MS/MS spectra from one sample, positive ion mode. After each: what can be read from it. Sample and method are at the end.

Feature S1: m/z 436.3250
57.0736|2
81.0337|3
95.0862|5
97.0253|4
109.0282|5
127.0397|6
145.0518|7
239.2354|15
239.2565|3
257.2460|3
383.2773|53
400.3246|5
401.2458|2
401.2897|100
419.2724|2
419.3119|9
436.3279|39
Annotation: Precursor loses H2O + NH3 to 401.2897. Low-mass fragments fit 127.0397 C6H7O3+. RT = 2.2 min

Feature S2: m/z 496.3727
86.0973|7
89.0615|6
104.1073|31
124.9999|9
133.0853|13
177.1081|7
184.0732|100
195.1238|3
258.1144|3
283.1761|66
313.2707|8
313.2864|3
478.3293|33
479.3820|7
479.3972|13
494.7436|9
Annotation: Ion formula probably C25H55NO6P+. Class: Glycerophospholipids. Estimated probability 0.59. RT = 2.4 min.
Peaks: 86.0973 = C5H12N+ | 104.1073 = C5H14NO+ | 124.9999 = C2H6O4P+ | 184.0732 = C5H15NO4P+

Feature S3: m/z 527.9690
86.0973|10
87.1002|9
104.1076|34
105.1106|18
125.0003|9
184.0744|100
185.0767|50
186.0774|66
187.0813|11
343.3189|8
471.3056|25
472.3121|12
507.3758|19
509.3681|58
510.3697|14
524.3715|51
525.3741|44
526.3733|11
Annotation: Low-mass fragments fit 104.1076 C5H14NO+, 86.0973 C5H12N+. Often a marker: 104.1076 (choline); isomers are possible. RT = 2.4 min

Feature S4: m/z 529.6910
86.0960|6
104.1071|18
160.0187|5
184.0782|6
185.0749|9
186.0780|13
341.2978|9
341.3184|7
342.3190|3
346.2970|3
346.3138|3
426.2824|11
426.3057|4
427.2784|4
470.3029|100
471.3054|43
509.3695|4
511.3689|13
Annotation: Low-mass fragments fit 104.1071 C5H14NO+, 86.0960 C5H12N+. Often a marker: 104.1071 (choline); isomers are possible. RT = 2.5 min

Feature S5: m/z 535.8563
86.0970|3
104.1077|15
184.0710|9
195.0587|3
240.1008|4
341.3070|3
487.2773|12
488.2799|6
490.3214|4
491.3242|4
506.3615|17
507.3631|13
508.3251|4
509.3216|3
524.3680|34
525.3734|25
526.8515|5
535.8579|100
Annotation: Low-mass fragments fit 104.1077 C5H14NO+, 86.0970 C5H12N+. Often a marker: 104.1077 (choline); isomers are possible. RT = 2.5 min

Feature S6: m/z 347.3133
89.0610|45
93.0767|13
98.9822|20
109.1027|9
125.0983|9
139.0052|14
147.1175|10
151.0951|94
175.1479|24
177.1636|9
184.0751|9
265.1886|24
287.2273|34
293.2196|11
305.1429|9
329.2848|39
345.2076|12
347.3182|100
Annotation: Ion formula probably C20H43O4+. This scan alone may not settle the call. RT = 2.7 min

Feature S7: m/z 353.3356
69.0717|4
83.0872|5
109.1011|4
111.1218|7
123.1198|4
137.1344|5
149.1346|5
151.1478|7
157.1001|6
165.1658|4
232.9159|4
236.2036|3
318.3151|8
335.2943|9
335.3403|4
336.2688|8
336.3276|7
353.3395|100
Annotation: Low-mass fragments fit 151.1478 C11H19+, 109.1011 C8H13+. RT = 2.8 min

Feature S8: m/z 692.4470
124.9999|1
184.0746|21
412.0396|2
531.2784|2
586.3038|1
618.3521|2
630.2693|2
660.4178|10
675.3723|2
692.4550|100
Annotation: Ion formula probably C35H67NO10P+. Estimated probability 0.74. RT = 3.0 min.
Peaks: 184.0746 = C5H15NO4P+ | 692.4550 = precursor

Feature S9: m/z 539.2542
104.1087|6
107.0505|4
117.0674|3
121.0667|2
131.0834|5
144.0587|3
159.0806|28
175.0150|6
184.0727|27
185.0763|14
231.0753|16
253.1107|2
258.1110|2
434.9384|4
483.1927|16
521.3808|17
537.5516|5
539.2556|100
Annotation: Precursor loses C4H8 to 483.1927. RT = 3.0 min

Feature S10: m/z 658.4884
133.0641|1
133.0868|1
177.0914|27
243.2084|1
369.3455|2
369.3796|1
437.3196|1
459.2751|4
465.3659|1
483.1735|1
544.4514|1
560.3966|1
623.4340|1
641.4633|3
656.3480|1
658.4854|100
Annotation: Precursor loses NH3 to 641.4633. RT = 3.8 min

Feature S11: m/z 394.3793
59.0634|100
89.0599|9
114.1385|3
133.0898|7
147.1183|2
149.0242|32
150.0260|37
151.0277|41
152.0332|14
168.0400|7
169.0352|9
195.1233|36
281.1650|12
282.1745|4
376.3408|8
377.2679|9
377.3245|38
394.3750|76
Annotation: Low-mass fragments fit 168.0400 C6H6N3O3+, 89.0599 C4H9O2+. RT = 3.9 min

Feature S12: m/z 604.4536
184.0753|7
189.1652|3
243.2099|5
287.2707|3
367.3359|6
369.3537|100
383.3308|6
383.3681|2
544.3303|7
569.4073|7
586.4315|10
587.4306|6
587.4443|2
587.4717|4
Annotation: Candidate ion formulas, none certain: C36H62NO6+ 0.39. RT = 4.0 min

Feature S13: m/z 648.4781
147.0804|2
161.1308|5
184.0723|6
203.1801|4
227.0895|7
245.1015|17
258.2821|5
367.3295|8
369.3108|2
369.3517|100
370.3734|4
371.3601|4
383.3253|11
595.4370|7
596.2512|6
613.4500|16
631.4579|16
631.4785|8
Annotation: Likely formula C38H62O7 ([M+NH4]+, ion C38H66NO7+). Class: Steroids and steroid derivatives. Estimated probability 0.76. RT = 4.0 min.
Possible structures for C38H62O7 [M+NH4]+ (probability): CC=C(C)C(=O)OCC1OC(OC2CCC3(C)C(=CCC4C3CCC3(C)C(C(C)CCCC(C)C)CCC43)C2)C(O)C(O)C1O (in silico), p=0.13 | C=C(C)C(=O)OCCOCCOCCOC(=O)OC1CCC2(C)C(=CCC3C2CCC2(C)C(C(C)CCCC(C)C)CCC32)C1, p=0.04 | other, p=0.83
Peaks: 245.1015 = C11H17O6+ | 369.3517 = C27H45+ | 595.4370 = C38H59O5+ | 613.4500 = C38H61O6+ | 631.4579 = C38H63O7+

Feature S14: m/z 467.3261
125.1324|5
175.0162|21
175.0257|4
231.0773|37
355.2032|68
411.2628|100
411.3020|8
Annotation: Candidate ion formulas, none certain: C29H43N2O3+ 0.59. Top candidate: [M+H]+ of C29H42N2O3. Under C29H43N2O3+: assigned ions: 411.3020 C26H39N2O2+, 411.2628 C25H35N2O3+, 355.2032 C21H27N2O3+, 231.0773 C12H11N2O3+, 125.1324 C9H17+. RT = 4.1 min

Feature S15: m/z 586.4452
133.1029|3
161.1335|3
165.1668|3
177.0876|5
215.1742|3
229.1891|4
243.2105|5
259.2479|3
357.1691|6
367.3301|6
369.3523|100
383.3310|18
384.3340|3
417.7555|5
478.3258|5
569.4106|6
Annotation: Ion formula probably C36H60NO5+. Estimated probability 0.80. RT = 4.5 min.
Peaks: 243.2105 = C18H27+ | 369.3523 = C27H45+ | 383.3310 = C27H43O+

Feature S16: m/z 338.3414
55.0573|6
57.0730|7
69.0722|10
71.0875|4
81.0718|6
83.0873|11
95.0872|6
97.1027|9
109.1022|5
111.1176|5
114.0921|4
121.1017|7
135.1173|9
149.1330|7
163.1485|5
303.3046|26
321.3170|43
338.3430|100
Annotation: Likely formula C22H43NO ([M+H]+, ion C22H44NO+). Estimated probability 0.87. RT = 4.5 min.
Peaks: 109.1022 = C8H13+ | 111.1176 = C8H15+ | 114.0921 = C6H12NO+ | 121.1017 = C9H13+ | 135.1173 = C10H15+ | 149.1330 = C11H17+ | 163.1485 = C12H19+ | 303.3046 = C22H39+ | 321.3170 = C22H41O+ | 338.3430 = precursor

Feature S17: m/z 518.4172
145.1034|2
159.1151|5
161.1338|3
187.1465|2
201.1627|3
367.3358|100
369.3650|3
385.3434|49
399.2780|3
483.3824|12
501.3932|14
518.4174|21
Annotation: Precursor loses NH3 to 501.3932, H2O + NH3 to 483.3824. Candidate ion formulas, none certain: C30H57NNaO4+ 0.16. RT = 5.3 min

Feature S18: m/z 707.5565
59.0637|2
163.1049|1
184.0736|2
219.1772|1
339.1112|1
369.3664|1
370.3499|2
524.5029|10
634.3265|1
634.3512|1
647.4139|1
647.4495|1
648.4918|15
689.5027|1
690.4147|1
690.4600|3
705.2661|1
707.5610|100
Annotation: Ion formula probably C41H75N2O7+. This ion alone may not settle the call. RT = 5.4 min

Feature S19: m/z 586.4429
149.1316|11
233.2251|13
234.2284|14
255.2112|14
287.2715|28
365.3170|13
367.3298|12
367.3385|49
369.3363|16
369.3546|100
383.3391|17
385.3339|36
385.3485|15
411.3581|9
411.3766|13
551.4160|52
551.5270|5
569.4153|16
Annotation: Likely formula C36H56O5 ([M+NH4]+, ion C36H60NO5+). Class: Steroids and steroid derivatives. This scan alone may not settle the call. Estimated probability 0.84. RT = 5.4 min.
Peaks: 255.2112 = C19H27+ | 367.3385 = C27H43+ | 369.3363 = C23H45O3+ | 369.3546 = C27H45+ | 385.3339 = C23H45O4+ | 385.3485 = C27H45O+

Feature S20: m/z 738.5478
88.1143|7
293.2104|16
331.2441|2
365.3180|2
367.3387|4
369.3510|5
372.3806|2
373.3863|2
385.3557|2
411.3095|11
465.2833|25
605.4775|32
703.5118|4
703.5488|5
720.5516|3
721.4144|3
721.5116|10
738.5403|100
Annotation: Precursor loses H2O + NH3 to 703.5118. Candidate ion formulas, none certain: C42H76NO9+ 0.31; C40H77NNaO9+ 0.12. RT = 5.4 min

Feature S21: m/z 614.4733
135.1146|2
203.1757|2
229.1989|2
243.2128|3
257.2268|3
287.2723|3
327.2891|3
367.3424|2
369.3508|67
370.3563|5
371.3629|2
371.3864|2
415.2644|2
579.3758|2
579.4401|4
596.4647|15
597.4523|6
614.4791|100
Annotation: Precursor loses H2O to 596.4647. Candidate ion formulas, none certain: C33H64N3O7+ 0.68. Top candidate: [M+H]+ of C33H63N3O7. Under C33H64N3O7+: fragments: 597.4523 C33H61N2O7+, 596.4647 C33H62N3O6+, 579.4401 C33H59N2O6+, 369.3508 C22H45N2O2+, 327.2891 C20H39O3+, 287.2723 C21H35+, 257.2268 C19H29+, 243.2128 C18H27+. RT = 5.6 min

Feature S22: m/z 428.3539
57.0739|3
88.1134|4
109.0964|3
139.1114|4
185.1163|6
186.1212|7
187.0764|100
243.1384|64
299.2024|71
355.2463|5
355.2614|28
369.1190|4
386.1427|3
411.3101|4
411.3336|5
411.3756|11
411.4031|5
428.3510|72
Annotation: Candidate ion formulas, none certain: C28H46NO2+ 0.45. RT = 5.6 min

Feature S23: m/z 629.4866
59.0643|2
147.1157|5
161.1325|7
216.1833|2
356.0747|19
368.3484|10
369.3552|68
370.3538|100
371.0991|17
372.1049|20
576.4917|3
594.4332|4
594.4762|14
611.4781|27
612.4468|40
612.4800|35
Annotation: Precursor loses H2O to 611.4781. Low-mass fragments fit 161.1325 C12H17+. RT = 5.6 min

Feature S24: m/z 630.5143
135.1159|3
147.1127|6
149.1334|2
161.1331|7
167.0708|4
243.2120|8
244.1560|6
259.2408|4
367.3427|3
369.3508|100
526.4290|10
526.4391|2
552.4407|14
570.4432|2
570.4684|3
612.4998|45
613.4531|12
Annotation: Low-mass fragments fit 161.1331 C12H17+, 147.1127 C6H15N2O2+. RT = 5.9 min

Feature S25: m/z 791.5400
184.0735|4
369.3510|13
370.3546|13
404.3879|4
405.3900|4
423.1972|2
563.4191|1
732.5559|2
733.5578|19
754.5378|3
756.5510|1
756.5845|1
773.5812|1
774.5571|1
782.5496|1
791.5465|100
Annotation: Ion formula probably C43H78NNaO8P+. What was isolated is the M+1 isotope of that ion. RT = 6.1 min

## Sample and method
Organism or sample type: Rattus norvegicus
Run details: time: 52 weeks of diet; material: plasma; feeding state: Fed; genotype: low capacity runner; treatment: ad libitum feeding; method: reversed phase LC-QTOF
Study: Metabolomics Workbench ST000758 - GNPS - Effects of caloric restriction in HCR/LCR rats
